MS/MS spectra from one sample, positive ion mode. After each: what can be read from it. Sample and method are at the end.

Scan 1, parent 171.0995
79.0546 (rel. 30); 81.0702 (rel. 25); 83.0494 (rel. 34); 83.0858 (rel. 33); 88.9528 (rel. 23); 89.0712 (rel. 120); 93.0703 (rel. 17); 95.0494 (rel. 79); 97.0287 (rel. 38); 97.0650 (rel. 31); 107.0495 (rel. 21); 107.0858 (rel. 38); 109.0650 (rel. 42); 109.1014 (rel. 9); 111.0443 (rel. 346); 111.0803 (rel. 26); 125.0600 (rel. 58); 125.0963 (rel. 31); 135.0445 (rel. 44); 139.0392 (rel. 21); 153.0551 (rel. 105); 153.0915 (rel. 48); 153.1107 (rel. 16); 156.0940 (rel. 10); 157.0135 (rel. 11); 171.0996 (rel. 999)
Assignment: Fragments with one fitting formula: 125.0600 C7H9O2+, 111.0803 C7H11O+, 111.0443 C6H7O2+, 97.0650 C6H9O+, 97.0287 C5H5O2+, 95.0494 C6H7O+. It comes off at 3.1 min.

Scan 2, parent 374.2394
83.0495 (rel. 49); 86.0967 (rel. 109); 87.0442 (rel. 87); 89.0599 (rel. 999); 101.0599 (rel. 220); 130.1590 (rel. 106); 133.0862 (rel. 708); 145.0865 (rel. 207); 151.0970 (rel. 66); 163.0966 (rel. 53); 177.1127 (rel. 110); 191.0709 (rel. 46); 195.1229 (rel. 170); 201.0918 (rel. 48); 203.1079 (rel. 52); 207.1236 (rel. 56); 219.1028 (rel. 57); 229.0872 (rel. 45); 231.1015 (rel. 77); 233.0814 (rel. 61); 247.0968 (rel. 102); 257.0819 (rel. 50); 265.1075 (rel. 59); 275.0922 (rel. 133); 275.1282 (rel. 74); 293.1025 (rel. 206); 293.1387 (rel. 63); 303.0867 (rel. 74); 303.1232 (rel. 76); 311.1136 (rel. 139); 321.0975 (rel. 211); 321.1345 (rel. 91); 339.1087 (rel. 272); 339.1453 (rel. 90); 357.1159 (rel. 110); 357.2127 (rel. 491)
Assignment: Fragments with one fitting formula: 163.0966 C7H15O4+, 151.0970 C6H15O4+, 145.0865 C7H13O3+, 133.0862 C6H13O3+, 130.1590 C8H20N+, 101.0599 C5H9O2+, 89.0599 C4H9O2+, 87.0442 C4H7O2+, 86.0967 C5H12N+. It comes off at 3.0 min.

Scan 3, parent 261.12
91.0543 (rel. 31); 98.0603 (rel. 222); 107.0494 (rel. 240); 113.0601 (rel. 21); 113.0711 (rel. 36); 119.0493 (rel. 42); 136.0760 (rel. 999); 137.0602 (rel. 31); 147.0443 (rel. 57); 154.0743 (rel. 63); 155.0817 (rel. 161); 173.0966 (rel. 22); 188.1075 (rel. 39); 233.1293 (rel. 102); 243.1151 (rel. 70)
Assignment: Fragments with one fitting formula: 155.0817 C7H11N2O2+, 136.0760 C8H10NO+, 107.0494 C7H7O+, 98.0603 C5H8NO+. It comes off at 3.0 min.

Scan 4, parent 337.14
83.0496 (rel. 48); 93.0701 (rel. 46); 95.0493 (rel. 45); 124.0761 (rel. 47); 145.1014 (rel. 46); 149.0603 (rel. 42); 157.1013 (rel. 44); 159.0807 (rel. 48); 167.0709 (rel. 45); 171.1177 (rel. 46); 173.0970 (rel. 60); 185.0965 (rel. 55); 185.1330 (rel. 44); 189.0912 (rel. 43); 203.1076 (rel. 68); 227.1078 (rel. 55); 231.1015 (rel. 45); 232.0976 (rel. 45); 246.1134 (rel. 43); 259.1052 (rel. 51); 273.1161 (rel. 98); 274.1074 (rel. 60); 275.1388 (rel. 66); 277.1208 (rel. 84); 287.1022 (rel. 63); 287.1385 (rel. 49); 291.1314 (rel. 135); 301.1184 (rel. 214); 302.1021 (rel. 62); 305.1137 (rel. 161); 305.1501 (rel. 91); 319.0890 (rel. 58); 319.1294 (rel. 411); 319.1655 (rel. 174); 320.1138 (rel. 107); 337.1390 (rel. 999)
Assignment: Fragments with one fitting formula: 167.0709 C9H11O3+, 157.1013 C12H13+, 145.1014 C11H13+, 124.0761 C7H10NO+, 95.0493 C6H7O+, 93.0701 C7H9+, 83.0496 C5H7O+. It comes off at 3.1 min.

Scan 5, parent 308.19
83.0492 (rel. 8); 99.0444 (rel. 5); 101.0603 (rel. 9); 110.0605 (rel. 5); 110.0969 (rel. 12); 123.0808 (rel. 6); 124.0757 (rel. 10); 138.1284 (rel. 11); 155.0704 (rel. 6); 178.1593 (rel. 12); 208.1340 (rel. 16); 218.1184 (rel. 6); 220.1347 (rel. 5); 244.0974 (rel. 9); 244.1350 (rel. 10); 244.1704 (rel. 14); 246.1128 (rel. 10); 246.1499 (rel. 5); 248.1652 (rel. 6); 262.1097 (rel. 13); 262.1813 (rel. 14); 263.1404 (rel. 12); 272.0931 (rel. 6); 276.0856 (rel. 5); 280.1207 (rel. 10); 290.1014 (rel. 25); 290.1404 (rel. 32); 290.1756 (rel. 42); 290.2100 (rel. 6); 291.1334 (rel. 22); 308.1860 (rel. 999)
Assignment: Fragments with one fitting formula: 110.0969 C7H12N+, 101.0603 C5H9O2+, 99.0444 C5H7O2+, 83.0492 C5H7O+. It comes off at 3.1 min.

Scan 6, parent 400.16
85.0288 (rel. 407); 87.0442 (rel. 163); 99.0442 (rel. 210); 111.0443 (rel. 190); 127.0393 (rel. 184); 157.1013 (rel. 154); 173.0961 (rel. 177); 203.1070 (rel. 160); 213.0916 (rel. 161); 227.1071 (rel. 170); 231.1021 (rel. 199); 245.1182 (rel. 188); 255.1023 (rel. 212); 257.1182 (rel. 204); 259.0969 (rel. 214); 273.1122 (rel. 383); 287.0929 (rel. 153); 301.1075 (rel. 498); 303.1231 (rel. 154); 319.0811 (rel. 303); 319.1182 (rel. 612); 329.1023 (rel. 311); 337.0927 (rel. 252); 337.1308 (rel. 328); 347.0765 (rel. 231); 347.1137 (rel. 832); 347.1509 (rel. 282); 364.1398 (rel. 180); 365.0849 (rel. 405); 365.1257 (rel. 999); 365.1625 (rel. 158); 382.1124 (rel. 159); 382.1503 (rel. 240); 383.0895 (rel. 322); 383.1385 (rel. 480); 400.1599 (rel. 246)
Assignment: Fragments with one fitting formula: 157.1013 C12H13+, 127.0393 C6H7O3+, 111.0443 C6H7O2+, 99.0442 C5H7O2+, 87.0442 C4H7O2+, 85.0288 C4H5O2+. It comes off at 3.0 min.

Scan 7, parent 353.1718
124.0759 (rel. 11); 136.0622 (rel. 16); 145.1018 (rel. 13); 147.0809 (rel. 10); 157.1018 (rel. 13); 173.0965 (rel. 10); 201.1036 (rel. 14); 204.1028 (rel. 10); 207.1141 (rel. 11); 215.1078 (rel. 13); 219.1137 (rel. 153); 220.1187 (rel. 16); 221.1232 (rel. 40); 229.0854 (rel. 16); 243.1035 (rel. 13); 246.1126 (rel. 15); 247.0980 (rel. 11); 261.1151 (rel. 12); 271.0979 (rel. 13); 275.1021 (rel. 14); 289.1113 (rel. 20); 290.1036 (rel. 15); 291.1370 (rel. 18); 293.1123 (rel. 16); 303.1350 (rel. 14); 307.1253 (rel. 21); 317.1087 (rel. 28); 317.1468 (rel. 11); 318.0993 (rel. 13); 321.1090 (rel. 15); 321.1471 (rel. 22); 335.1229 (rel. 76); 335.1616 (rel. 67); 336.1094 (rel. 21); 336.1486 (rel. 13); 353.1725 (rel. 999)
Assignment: Fragments with one fitting formula: 157.1018 C12H13+, 145.1018 C11H13+, 136.0622 C5H6N5+, 124.0759 C7H10NO+. It comes off at 3.1 min.

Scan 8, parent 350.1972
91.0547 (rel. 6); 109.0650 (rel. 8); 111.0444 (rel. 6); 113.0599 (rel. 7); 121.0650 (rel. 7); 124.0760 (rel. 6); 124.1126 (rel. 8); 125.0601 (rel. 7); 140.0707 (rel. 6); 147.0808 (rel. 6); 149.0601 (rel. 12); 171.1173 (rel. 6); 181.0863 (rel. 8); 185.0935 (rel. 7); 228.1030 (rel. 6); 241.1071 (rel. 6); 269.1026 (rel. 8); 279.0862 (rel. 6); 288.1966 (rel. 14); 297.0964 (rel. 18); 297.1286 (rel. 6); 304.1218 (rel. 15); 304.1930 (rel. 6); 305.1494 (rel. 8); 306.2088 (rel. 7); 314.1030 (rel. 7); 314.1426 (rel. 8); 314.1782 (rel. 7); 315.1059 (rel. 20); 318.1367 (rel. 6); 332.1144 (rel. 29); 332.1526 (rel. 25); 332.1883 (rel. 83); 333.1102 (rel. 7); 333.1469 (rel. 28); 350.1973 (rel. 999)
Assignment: Fragments with one fitting formula: 171.1173 C13H15+, 140.0707 C7H10NO2+, 125.0601 C7H9O2+, 124.1126 C8H14N+, 124.0760 C7H10NO+, 121.0650 C8H9O+, 113.0599 C6H9O2+, 111.0444 C6H7O2+, 109.0650 C7H9O+, 91.0547 C7H7+. It comes off at 3.0 min.

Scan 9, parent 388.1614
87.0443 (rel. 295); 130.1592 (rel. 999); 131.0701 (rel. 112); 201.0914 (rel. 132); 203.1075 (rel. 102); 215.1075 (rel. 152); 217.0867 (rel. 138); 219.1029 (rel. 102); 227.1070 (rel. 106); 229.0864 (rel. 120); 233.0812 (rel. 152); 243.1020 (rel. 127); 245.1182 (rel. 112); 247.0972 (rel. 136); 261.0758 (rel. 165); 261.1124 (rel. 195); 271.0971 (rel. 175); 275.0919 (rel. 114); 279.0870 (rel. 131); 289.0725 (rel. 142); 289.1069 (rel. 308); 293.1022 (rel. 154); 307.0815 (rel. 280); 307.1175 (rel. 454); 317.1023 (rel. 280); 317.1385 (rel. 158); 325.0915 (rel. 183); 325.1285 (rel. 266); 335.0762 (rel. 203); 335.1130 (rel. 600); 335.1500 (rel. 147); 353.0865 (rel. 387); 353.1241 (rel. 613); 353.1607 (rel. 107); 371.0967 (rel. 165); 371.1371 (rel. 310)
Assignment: Fragments with one fitting formula: 131.0701 C6H11O3+, 130.1592 C8H20N+, 87.0443 C4H7O2+. It comes off at 3.0 min.

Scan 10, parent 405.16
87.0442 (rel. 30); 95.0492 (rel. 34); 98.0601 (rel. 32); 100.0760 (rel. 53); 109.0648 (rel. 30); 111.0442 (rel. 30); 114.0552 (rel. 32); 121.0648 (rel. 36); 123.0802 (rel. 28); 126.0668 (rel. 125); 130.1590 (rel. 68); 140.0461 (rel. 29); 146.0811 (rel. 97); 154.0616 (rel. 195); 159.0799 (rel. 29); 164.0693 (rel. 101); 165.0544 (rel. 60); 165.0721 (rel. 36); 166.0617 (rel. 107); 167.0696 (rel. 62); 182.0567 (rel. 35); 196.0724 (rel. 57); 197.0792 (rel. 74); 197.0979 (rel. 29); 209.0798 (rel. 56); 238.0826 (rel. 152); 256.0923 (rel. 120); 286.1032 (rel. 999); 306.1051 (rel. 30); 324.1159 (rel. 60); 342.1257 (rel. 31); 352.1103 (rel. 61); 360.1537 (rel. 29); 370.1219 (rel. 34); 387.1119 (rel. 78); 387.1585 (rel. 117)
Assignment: Fragments with one fitting formula: 154.0616 C6H8N3O2+, 146.0811 C6H12NO3+, 130.1590 C8H20N+, 126.0668 C5H8N3O+, 100.0760 C5H10NO+. It comes off at 3.0 min.

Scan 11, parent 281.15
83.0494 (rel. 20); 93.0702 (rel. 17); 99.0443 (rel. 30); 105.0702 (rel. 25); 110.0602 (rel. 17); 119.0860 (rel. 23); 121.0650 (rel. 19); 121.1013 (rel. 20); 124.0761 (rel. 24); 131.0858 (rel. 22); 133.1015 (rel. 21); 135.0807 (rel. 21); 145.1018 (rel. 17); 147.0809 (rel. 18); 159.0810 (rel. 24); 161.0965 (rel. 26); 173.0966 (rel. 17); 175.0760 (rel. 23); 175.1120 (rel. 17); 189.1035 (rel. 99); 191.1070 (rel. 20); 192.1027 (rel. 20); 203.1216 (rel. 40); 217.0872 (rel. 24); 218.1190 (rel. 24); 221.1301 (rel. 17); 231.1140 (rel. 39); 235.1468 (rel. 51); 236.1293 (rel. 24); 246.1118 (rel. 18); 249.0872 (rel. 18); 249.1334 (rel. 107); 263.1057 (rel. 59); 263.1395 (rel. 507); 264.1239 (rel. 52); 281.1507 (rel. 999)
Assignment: Fragments with one fitting formula: 99.0443 C5H7O2+. It comes off at 3.1 min.

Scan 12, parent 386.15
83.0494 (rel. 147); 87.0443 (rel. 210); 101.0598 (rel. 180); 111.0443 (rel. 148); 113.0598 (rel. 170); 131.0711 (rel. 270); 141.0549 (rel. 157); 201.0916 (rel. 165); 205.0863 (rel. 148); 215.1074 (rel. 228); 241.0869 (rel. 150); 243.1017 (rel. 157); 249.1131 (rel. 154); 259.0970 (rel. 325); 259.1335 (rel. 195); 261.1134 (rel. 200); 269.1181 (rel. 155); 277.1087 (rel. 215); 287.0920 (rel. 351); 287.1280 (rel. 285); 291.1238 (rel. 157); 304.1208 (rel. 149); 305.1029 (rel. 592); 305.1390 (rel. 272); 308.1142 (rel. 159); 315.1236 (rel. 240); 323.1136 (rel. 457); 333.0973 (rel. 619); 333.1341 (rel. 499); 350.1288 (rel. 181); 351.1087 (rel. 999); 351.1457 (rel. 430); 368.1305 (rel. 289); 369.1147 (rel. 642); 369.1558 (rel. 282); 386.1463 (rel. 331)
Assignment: Probably not a sample metabolite as such: calcium adduct ion, CaC16H28NO7+. It comes off at 3.1 min.

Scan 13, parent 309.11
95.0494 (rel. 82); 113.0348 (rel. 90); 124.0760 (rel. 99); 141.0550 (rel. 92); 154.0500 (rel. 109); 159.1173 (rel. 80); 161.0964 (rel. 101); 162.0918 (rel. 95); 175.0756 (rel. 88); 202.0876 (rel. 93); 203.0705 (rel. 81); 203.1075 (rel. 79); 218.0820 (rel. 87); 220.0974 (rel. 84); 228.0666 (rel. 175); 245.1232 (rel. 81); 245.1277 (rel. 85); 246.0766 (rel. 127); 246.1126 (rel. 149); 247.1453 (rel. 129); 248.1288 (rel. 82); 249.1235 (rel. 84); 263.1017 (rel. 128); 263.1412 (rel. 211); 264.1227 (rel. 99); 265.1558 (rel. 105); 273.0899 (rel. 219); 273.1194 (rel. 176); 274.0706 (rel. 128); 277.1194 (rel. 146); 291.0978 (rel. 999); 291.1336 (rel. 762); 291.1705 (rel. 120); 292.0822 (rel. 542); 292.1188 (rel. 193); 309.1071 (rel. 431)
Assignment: Fragments with one fitting formula: 159.1173 C12H15+, 154.0500 C7H8NO3+, 141.0550 C7H9O3+, 124.0760 C7H10NO+, 113.0348 C4H5N2O2+, 95.0494 C6H7O+. It comes off at 3.0 min.

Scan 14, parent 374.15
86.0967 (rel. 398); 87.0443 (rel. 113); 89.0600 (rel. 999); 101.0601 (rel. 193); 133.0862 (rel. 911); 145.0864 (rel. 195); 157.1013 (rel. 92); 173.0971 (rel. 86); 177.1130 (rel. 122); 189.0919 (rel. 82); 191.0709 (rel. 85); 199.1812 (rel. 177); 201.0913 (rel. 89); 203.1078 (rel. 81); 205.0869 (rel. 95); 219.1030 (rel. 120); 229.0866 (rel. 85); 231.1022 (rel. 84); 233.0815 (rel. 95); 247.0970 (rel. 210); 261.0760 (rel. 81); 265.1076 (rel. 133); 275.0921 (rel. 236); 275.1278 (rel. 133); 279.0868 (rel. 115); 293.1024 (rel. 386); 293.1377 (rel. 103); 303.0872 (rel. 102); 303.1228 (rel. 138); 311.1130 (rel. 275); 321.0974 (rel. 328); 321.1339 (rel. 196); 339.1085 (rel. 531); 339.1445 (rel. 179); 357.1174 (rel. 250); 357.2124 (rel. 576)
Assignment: Likely metal adduct ion. It comes off at 3.1 min.

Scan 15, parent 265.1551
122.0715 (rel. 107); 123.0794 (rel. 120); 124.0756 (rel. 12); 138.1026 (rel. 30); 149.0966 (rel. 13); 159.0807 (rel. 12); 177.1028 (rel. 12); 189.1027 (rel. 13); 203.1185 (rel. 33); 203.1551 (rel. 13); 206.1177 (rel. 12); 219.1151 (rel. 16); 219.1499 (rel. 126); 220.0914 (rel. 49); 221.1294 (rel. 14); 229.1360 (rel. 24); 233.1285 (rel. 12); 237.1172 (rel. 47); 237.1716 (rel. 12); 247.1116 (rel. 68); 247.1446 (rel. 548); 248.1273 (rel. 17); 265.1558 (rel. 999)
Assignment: No confident match or formula. It comes off at 3.0 min.

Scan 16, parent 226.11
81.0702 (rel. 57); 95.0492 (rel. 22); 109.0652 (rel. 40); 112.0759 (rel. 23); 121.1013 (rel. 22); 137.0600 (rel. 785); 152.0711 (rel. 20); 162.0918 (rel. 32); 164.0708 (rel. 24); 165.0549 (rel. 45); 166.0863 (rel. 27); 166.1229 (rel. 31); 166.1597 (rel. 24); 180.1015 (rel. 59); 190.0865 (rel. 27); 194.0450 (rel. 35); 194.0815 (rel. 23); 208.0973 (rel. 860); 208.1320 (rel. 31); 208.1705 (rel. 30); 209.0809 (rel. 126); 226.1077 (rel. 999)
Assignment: Fragments with one fitting formula: 81.0702 C6H9+. It comes off at 3.1 min.

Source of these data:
Source given for the study: environmental samples
Mass spectrometer: Q Exactive
Preparation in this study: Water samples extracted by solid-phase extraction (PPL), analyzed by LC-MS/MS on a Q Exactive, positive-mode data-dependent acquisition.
Setting: coral reef, Moorea
Extract: solid-phase extraction (PPL)
Material: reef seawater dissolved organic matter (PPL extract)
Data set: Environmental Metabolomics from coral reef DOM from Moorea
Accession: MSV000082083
